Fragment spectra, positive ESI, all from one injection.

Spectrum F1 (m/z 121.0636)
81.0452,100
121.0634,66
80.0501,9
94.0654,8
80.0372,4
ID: Small ions: 81.0452 C4H5N2+, 80.0501 C5H6N+. Formula: undetermined. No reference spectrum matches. Eluted at 9.9 min.

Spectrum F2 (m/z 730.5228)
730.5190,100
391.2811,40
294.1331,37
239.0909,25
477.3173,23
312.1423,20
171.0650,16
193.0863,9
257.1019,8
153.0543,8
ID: Ranked ion formulas (unconfirmed): C41H73NNaO8+ 0.10. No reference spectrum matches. Eluted at 10.1 min.

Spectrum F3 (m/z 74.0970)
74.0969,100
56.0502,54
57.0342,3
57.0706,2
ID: Ion formula probably C4H12N+. Eluted at 9.9 min.

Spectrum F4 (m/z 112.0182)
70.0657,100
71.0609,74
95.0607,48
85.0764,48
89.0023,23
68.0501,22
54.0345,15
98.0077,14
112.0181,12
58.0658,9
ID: Formula: undetermined. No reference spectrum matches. Eluted at 10.3 min.

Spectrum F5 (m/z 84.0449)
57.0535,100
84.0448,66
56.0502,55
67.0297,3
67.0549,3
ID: Ion formula probably C4H6NO+. This spectrum alone may not be enough to confirm it. Eluted at 10.0 min.

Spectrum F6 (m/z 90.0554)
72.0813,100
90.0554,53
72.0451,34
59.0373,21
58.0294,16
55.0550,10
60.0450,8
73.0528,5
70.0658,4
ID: Ion formula probably C3H8NO2+. Eluted at 10.0 min.

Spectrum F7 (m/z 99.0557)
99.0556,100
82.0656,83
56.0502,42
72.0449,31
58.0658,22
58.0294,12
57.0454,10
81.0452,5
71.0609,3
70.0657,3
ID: Likely formula C4H6N2O ([M+H]+, ion C4H7N2O+). Eluted at 10.3 min.

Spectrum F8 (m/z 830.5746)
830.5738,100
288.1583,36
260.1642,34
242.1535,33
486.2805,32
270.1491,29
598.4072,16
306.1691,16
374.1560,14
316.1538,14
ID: Formula: undetermined. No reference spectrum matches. Eluted at 10.1 min.

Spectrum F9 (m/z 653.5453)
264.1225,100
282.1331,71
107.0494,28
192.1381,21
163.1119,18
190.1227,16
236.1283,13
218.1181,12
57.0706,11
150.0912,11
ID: Small ions: 107.0494 C7H7O+, 57.0706 C4H9+. Ranked ion formulas (unconfirmed): C38H73N2O6+ 0.19. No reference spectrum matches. Eluted at 10.2 min.

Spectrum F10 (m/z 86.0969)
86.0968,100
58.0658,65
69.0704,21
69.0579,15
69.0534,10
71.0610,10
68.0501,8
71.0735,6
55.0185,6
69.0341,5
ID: Likely formula C5H11N ([M+H]+, ion C5H12N+). Confidence 0.78. Eluted at 10.1 min.
Candidates for C5H11N [M+H]+, with the chance of each: 6% pentan-3-imine, CCC(=N)CC; 4% pentan-2-imine, CCCC(C)=N; 90% none of these
Annotated peaks: m/z 86.0968 C5H12N+ (precursor); m/z 69.0704 C5H9+ loss of NH3; m/z 58.0658 C3H8N+ loss of C2H4

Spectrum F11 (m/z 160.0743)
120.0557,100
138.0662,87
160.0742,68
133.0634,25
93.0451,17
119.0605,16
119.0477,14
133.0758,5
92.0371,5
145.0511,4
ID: Precursor loses HCN to 133.0634. Small ions: 120.0557 C6H6N3+, 119.0605 C7H7N2+, 93.0451 C5H5N2+. Formula: undetermined. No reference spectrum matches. Eluted at 10.3 min.

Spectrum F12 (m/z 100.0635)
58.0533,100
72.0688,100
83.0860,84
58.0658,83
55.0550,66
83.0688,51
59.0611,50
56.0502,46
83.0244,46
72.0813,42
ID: Precursor loses CO to 72.0688, C2H2O to 58.0533. Small ions: 59.0611 C2H7N2+, 58.0658 C3H8N+, 56.0502 C3H6N+, 55.0550 C4H7+. Formula: undetermined. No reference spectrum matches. Eluted at 10.0 min.

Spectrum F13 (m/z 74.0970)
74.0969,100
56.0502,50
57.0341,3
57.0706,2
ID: Ion formula probably C4H12N+. Eluted at 10.3 min.

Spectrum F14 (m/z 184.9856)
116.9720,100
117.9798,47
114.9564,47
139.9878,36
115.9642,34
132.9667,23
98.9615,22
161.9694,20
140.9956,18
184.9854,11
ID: Reads as inorganic or metal-containing ion. Confidence 0.80. Eluted at 10.3 min.

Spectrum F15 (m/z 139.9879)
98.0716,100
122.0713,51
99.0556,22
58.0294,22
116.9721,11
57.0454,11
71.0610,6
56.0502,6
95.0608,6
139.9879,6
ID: Formula: undetermined. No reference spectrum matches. Eluted at 10.0 min.

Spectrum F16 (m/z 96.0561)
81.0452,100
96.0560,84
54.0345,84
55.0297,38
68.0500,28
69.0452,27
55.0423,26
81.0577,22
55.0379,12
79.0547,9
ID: Ion formula probably C4H6N3+. Confidence 0.70. Eluted at 10.3 min.
Candidates for C4H5N3 [M+H]+, with the chance of each: 14% 2-aminopyrimidine, Nc1ncccn1; 86% none of these
Annotated peaks: m/z 96.0560 C4H6N3+ (precursor); m/z 69.0452 C3H5N2+ loss of HCN; m/z 55.0297 C2H3N2+ loss of C2H3N; m/z 54.0345 C3H4N+ loss of CH2N2

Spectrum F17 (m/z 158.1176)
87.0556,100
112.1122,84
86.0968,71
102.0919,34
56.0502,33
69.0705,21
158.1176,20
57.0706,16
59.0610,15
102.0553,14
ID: Likely formula C8H15NO2 ([M+H]+, ion C8H16NO2+). Confidence 0.84. Eluted at 9.9 min.
Candidates for C8H15NO2 [M+H]+, with the chance of each: 12% 2-(ethenylamino)-4-methylpentanoic acid, C=CNC(CC(C)C)C(=O)O; 4% 2-methyl-4-(2-methylpropyl)-1,3-oxazolidin-5-one, CC(C)CC1NC(C)OC1=O; 84% none of these
Annotated peaks: m/z 158.1176 C8H16NO2+ (precursor); m/z 112.1122 C7H14N+ loss of CH2O2; m/z 102.0919 C5H12NO+ loss of C3H4O; m/z 102.0553 C4H8NO2+ loss of C4H8; m/z 86.0968 C5H12N+ loss of C3H4O2; m/z 69.0705 C5H9+ loss of C3H7NO2; m/z 57.0706 C4H9+ loss of C4H7NO2; m/z 56.0502 C3H6N+ loss of C5H10O2

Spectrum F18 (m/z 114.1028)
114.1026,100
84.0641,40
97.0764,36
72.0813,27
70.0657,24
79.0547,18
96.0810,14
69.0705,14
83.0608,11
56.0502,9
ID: Ion formula C5H12N3+; adduct and structure open. Confidence 0.99. Eluted at 10.0 min.
Annotated peaks: m/z 114.1026 C5H12N3+ (precursor); m/z 97.0764 C5H9N2+ loss of NH3; m/z 83.0608 C4H7N2+ loss of CH5N; m/z 72.0813 C4H10N+ loss of CH2N2; m/z 70.0657 C4H8N+ loss of CH4N2; m/z 56.0502 C3H6N+ loss of C2H6N2

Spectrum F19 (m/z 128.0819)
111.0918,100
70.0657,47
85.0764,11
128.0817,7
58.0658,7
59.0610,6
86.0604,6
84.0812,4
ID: Ion formula probably C5H10N3O+. Some main peaks are unassigned, so the spectrum may be mixed. Eluted at 10.2 min.

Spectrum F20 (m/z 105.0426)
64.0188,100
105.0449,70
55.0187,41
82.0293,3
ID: Ion formula probably C6H5N2+. Confidence 0.81. Eluted at 10.3 min.
Annotated peaks: m/z 105.0449 C6H5N2+ (precursor); m/z 64.0188 C4H2N+ loss of C2H3N

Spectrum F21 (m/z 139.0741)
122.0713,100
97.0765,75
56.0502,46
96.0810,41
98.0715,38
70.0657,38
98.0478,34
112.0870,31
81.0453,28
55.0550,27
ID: Small ions: 122.0713 C6H8N3+, 97.0765 C5H9N2+, 81.0453 C4H5N2+, 70.0657 C4H8N+, 55.0550 C4H7+. Commonly read as 70.0657 (proline immonium), though other structures fit. Formula: undetermined. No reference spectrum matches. Eluted at 10.2 min.

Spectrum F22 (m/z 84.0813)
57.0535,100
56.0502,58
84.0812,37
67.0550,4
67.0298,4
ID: Likely formula C5H9N ([M+H]+, ion C5H10N+). Eluted at 10.0 min.

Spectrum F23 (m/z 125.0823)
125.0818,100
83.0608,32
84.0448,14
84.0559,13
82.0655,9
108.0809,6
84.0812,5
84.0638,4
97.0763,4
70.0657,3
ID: Small ions: 108.0809 C7H10N+, 97.0763 C5H9N2+, 84.0812 C5H10N+, 84.0448 C4H6NO+, 83.0608 C4H7N2+, 82.0655 C5H8N+, 70.0657 C4H8N+. Commonly read as 84.0812 (lysine or pipecolate immonium), 84.0448 (glutamate or glutamine fragment), though other structures fit. Formula: undetermined. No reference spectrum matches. Eluted at 10.1 min.

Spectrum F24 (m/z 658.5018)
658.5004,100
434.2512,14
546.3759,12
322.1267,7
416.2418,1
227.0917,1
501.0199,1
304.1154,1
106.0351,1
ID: Ranked ion formulas (unconfirmed): C33H73NO9P+ 0.09. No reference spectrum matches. Eluted at 10.2 min.

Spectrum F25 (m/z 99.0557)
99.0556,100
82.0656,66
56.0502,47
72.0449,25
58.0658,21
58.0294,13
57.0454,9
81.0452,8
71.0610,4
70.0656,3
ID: Likely formula C4H6N2O ([M+H]+, ion C4H7N2O+). Confidence 0.87. Eluted at 9.9 min.
Annotated peaks: m/z 99.0556 C4H7N2O+ (precursor); m/z 81.0452 C4H5N2+ loss of H2O; m/z 72.0449 C3H6NO+ loss of HCN; m/z 71.0610 C3H7N2+ loss of CO; m/z 58.0294 C2H4NO+ loss of C2H3N; m/z 57.0454 C2H5N2+ loss of C2H2O; m/z 56.0502 C3H6N+ loss of HNCO

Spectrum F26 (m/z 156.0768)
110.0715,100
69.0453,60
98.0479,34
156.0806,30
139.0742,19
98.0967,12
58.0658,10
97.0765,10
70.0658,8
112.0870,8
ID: Likely histidine, NC(Cc1c[nH]cn1)C(=O)O (C6H9N3O2, [M+H]+). Confidence 0.76. Eluted at 10.3 min.
Candidates for C6H9N3O2 [M+H]+, with the chance of each: 76% histidine, NC(Cc1c[nH]cn1)C(=O)O; 24% none of these
Annotated peaks: m/z 139.0742 C6H9N3O+•; m/z 112.0870 C5H10N3+ loss of CO2; m/z 110.0715 C5H8N3+ histidine immonium; m/z 97.0765 C5H9N2+ loss of CHNO2; m/z 70.0658 C4H8N+ loss of C2H2N2O2; m/z 69.0453 C3H5N2+ loss of C3H5NO2; m/z 58.0658 C3H8N+ loss of C3H2N2O2

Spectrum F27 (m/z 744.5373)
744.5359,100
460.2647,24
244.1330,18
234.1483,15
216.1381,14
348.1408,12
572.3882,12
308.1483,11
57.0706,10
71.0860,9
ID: Small ions: 71.0860 C5H11+, 57.0706 C4H9+. Formula: undetermined. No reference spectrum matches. Eluted at 10.1 min.

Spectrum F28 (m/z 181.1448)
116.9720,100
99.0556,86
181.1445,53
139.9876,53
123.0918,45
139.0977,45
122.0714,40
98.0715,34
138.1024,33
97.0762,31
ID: Ion formula probably C9H17N4+. Confidence 0.68. Eluted at 10.0 min.
Annotated peaks: m/z 181.1445 C9H17N4+ (precursor); m/z 139.0977 C6H11N4+ loss of C3H6; m/z 138.1024 C7H12N3+ loss of C2H5N; m/z 123.0918 C7H11N2+ loss of C2H6N2; m/z 122.0714 C6H8N3+ loss of C3H9N; m/z 98.0715 C4H8N3+ loss of C5H9N; m/z 97.0762 C5H9N2+ loss of C4H8N2

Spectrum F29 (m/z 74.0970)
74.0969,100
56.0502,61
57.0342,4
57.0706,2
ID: Ion formula probably C4H12N+. Eluted at 10.1 min.

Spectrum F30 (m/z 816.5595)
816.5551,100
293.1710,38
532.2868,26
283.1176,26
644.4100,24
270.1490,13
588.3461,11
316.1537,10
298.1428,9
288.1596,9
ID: Formula: undetermined. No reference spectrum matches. Eluted at 9.9 min.

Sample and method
MS platform: Q Exactive Plus
Preparation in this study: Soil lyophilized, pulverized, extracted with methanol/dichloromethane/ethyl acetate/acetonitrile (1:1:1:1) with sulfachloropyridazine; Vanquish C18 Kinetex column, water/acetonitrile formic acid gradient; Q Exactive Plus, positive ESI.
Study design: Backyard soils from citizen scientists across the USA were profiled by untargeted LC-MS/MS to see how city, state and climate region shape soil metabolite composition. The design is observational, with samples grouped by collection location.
Setting: city: Norman
State: OK
Extract: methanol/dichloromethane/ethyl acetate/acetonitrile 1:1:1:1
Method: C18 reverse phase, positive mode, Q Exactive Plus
Material: backyard soil
Data set: Universtiy of Oklahoma USA soils 2019
Repository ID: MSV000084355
